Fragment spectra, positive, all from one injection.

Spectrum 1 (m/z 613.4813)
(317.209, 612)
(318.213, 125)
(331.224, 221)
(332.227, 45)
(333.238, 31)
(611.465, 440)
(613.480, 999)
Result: Formula candidates: C34H65N2O7+, score 0.15. Retention 10.8 min.

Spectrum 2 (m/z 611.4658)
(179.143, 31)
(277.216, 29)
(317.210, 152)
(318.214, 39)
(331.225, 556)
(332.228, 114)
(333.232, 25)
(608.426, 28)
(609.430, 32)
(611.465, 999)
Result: Formula candidates: C34H63N2O7+, score 0.09. Retention 10.7 min.

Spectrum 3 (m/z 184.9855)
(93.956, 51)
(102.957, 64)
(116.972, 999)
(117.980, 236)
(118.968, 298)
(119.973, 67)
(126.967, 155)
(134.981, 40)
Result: Likely inorganic or metal-containing ion. (p = 0.80). Retention 10.8 min.

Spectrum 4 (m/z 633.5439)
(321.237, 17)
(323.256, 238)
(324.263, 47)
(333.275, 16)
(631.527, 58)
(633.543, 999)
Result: Best ion formula, uncertain: C40H73O5+. This scan alone may not settle the call. (p = 0.74). Retention 11.7 min.
Annotated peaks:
  m/z 633.543 C40H73O5+ precursor
  m/z 323.256 C20H35O3+

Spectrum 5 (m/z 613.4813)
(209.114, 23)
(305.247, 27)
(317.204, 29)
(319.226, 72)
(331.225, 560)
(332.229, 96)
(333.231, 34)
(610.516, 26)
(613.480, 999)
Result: Formula candidates: C34H65N2O7+, score 0.19. Retention 11.2 min.

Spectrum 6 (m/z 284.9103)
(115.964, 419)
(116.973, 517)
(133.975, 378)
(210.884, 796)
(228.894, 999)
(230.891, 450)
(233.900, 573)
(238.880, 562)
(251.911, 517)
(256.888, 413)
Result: Likely inorganic or metal-containing ion. (p = 0.80). Retention 11.6 min.

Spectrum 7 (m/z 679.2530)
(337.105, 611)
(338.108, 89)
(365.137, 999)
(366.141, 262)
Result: Formula candidates: C40H39O10+, score 0.12. Retention 10.4 min.

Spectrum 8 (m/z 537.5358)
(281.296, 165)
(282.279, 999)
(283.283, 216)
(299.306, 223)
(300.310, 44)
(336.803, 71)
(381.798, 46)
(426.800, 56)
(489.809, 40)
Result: [M+H]+ of C34H68N2O2; a weak lead is N-[2-(hexadecanoylamino)ethyl]hexadecanamide, CCCCCCCCCCCCCCCC(=O)NCCNC(=O)CCCCCCCCCCCCCCC or something close to it. Class: Fatty Acyls. This scan alone may not settle the call. (p = 0.53). Retention 11.3 min.
Annotated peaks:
  m/z 299.306 C18H39N2O+
  m/z 282.279 C18H36NO+
  m/z 281.296 C18H37N2+
Possible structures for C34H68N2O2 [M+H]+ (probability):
  N-[2-(hexadecanoylamino)ethyl]hexadecanamide, CCCCCCCCCCCCCCCC(=O)NCCNC(=O)CCCCCCCCCCCCCCC: 53%
  other: 47%

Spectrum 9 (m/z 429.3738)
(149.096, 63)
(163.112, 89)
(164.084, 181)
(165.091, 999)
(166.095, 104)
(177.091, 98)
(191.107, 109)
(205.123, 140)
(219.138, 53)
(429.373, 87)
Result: Ion C29H49O2+, likely [M+H]+ of C29H48O2; structure open. Class: Prenol lipids. (p = 0.74). Retention 10.6 min.
Annotated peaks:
  m/z 429.373 C29H49O2+ precursor
  m/z 219.138 C14H19O2+
  m/z 205.123 C13H17O2+
  m/z 191.107 C12H15O2+
  m/z 177.091 C11H13O2+
  m/z 165.091 C10H13O2+
  m/z 163.112 C11H15O+
  m/z 149.096 C10H13O+
Possible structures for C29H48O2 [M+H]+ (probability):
  C=C(C)CCCC(C)CCCC(C)CCCC1(C)CCc2c(C)c(O)c(C)c(C)c2O1: 30%
  C=C(C)C(CCC(C)CCCC(C)C)CCC1(C)CCc2c(C)c(O)c(C)c(C)c2O1: 3%
  other: 67%

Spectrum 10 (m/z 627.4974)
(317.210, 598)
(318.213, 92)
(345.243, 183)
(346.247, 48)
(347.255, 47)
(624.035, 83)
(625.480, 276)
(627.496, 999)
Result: Formula candidates: C35H67N2O7+, score 0.26. Retention 11.0 min.

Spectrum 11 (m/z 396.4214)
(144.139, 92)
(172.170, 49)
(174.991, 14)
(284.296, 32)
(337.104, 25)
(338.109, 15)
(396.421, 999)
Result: Best ion formula, uncertain: C26H54NO+. (p = 0.73). Retention 10.4 min.
Annotated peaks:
  m/z 396.421 C26H54NO+ precursor
  m/z 284.296 C18H38NO+
  m/z 172.170 C10H22NO+
  m/z 144.139 C8H18NO+
Possible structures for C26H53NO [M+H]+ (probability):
  16-methyl-N-octylheptadecanamide, CCCCCCCCNC(=O)CCCCCCCCCCCCCCC(C)C: 6%
  N-octadecyloctanamide, CCCCCCCCCCCCCCCCCCNC(=O)CCCCCCC: 6%
  other: 88%

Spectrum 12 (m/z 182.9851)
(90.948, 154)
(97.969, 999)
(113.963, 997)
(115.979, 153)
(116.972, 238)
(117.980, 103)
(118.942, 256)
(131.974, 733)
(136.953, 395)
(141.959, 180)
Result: Likely inorganic or metal-containing ion. (p = 0.80). Retention 12.5 min.

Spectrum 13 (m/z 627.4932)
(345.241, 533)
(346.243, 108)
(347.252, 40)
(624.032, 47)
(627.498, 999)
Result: Ion C38H68NaO5+, likely [M+Na]+ of C38H68O5; structure open. (p = 0.76). Retention 11.4 min.

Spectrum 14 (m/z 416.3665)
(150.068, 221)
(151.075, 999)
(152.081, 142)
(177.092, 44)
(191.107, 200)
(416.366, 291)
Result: Formula candidates: C26H46N3O+, score 0.41. Retention 10.4 min.

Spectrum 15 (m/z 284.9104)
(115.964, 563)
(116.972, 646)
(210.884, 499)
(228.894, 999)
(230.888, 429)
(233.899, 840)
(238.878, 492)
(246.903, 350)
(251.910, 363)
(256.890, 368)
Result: Likely inorganic or metal-containing ion. (p = 0.80). Retention 12.0 min.

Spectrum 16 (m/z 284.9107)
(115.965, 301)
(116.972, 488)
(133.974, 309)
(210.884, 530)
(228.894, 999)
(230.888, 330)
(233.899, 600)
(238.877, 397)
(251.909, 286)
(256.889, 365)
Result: Likely inorganic or metal-containing ion. (p = 0.80). Retention 10.5 min.

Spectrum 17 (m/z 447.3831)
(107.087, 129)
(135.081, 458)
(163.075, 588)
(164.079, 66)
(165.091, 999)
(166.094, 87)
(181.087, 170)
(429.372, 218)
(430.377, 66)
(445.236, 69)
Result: Ion C29H51O3+, likely [M+H]+ of C29H50O3; structure open. Class: Prenol lipids. (p = 0.80). Retention 10.5 min.
Annotated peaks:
  m/z 429.372 C29H49O2+ (H2O lost)
  m/z 181.087 C10H13O3+
  m/z 165.091 C10H13O2+
  m/z 163.075 C10H11O2+
  m/z 135.081 C9H11O+
  m/z 107.087 C8H11+
Possible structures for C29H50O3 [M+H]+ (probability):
  Tocopherylquinone, CC1=C(C)C(=O)C(CCC(C)(O)CCCC(C)CCCC(C)CCCC(C)C)=C(C)C1=O: 28%
  CC1=C(C)C2(O)OC(C)(CCCC(C)CCCC(C)CCCC(C)C)CCC2=C(C)C1=O: 12%
  CC1=C(C)C2=C(CCC(C)(CCCC(C)CCCC(C)CCCC(C)C)O2)C(C)(O)C1=O: 11%
  Cc1c(O)c(C)c2c(c1CO)OC(C)(CCCC(C)CCCC(C)CCCC(C)C)CC2: 11%
  CC1=C(C)C(=O)C2(CCC(C)CCCC(C)CCCC(C)CCCC(C)C)OC2(C)C1=O: 11%
  other: 27%

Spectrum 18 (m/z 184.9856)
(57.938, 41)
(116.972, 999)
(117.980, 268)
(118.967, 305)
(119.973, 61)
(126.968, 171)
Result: Likely inorganic or metal-containing ion. (p = 0.80). Retention 10.6 min.

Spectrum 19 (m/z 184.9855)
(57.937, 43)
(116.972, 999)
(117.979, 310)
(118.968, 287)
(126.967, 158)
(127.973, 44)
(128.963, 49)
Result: Likely inorganic or metal-containing ion. (p = 0.80). Retention 10.8 min.

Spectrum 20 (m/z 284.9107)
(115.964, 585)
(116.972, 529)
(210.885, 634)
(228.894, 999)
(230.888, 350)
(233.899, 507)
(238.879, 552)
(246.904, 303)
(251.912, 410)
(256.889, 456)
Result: Likely inorganic or metal-containing ion. (p = 0.80). Retention 11.1 min.

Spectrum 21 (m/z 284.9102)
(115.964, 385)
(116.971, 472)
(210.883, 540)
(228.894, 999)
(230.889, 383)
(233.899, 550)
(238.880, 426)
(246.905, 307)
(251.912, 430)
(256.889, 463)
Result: Likely inorganic or metal-containing ion. (p = 0.80). Retention 11.7 min.

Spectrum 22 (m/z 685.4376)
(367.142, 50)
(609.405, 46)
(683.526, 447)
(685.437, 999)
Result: The ion is C42H63NaO4P+. Another ion of the same compound would help confirm this. Retention 11.4 min.

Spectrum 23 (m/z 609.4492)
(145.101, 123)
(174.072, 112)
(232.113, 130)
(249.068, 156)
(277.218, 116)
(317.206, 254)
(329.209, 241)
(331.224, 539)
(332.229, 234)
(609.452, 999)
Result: Formula candidates: C34H61N2O7+, score 0.12. Retention 10.5 min.

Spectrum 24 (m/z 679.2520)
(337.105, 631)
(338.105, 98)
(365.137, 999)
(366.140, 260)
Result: Formula candidates: C40H39O10+, score 0.11; C29H43O18+, score 0.09. Retention 11.1 min.

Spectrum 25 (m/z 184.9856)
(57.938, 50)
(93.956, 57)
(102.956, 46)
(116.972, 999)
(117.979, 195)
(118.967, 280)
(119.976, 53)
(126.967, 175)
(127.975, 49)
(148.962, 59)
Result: Likely inorganic or metal-containing ion. (p = 0.80). Retention 11.5 min.

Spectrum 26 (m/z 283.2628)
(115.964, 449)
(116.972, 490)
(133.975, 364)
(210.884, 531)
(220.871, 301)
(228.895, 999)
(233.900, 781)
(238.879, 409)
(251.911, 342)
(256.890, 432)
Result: Likely inorganic or metal-containing ion. (p = 0.80). Retention 11.9 min.

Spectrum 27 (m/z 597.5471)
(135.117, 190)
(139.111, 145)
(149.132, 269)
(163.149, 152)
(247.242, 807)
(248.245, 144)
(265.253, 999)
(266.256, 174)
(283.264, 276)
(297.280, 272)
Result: Ion C37H73O5+, likely [M+H]+ of C37H72O5; structure open. Class: Fatty Acyls. (p = 0.85). Retention 11.4 min.
Annotated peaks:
  m/z 297.280 C19H37O2+
  m/z 283.264 C18H35O2+
  m/z 265.253 C18H33O+
  m/z 247.242 C18H31+
  m/z 163.149 C12H19+
  m/z 149.132 C11H17+
  m/z 139.111 C9H15O+
  m/z 135.117 C10H15+
Possible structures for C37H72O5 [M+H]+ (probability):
  (18-methoxy-18-oxooctadecan-7-yl) 12-hydroxyoctadecanoate, CCCCCCC(O)CCCCCCCCCCC(=O)OC(CCCCCC)CCCCCCCCCCC(=O)OC: 26%
  other: 74%

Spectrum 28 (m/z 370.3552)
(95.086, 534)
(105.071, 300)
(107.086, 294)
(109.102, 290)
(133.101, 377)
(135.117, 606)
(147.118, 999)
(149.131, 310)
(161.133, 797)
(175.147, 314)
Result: Best ion formula, uncertain: C27H45+. The selected precursor is its M+1 isotope peak. (p = 0.75). Retention 10.5 min.

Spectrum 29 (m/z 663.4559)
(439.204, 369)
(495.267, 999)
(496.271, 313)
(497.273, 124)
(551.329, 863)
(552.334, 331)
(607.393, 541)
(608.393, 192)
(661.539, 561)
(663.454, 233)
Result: [M+H]+ of C42H63O4P; a weak lead is Tris(2,4-di-tert-butylphenyl)phosphate, CC(C)(C)c1ccc(OP(=O)(Oc2ccc(C(C)(C)C)cc2C(C)(C)C)Oc2ccc(C(C)(C)C)cc2C(C)(C)C)c(C(C)(C)C)c1 or something close to it. Class: Organic phosphoric acids and derivatives. (p = 0.66). Retention 11.4 min.
Annotated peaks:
  m/z 607.393 C38H56O4P+ (C4H8 lost)
  m/z 551.329 C34H48O4P+
  m/z 495.267 C30H40O4P+
  m/z 439.204 C26H32O4P+
Possible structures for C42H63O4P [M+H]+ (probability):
  Tris(2,4-di-tert-butylphenyl)phosphate, CC(C)(C)c1ccc(OP(=O)(Oc2ccc(C(C)(C)C)cc2C(C)(C)C)Oc2ccc(C(C)(C)C)cc2C(C)(C)C)c(C(C)(C)C)c1: 45%
  tris(3,5-ditert-butylphenyl) phosphate, CC(C)(C)c1cc(OP(=O)(Oc2cc(C(C)(C)C)cc(C(C)(C)C)c2)Oc2cc(C(C)(C)C)cc(C(C)(C)C)c2)cc(C(C)(C)C)c1: 10%
  tris(3,4-ditert-butylphenyl) phosphate, CC(C)(C)c1ccc(OP(=O)(Oc2ccc(C(C)(C)C)c(C(C)(C)C)c2)Oc2ccc(C(C)(C)C)c(C(C)(C)C)c2)cc1C(C)(C)C: 7%
  tris(2,5-ditert-butylphenyl) phosphate, CC(C)(C)c1ccc(C(C)(C)C)c(OP(=O)(Oc2cc(C(C)(C)C)ccc2C(C)(C)C)Oc2cc(C(C)(C)C)ccc2C(C)(C)C)c1: 5%
  other: 33%

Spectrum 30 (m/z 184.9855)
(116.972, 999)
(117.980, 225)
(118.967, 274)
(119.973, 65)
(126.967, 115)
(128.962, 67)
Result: Likely inorganic or metal-containing ion. (p = 0.80). Retention 11.4 min.

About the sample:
Organism: Homo sapiens
Mass spectrometer: maXis
Preparation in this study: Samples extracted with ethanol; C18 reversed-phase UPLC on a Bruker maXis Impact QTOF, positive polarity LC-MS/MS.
Clinical group: healthy late preterm infant
Material: feces
Method: C18 RP-UPLC maXis Impact positive mode
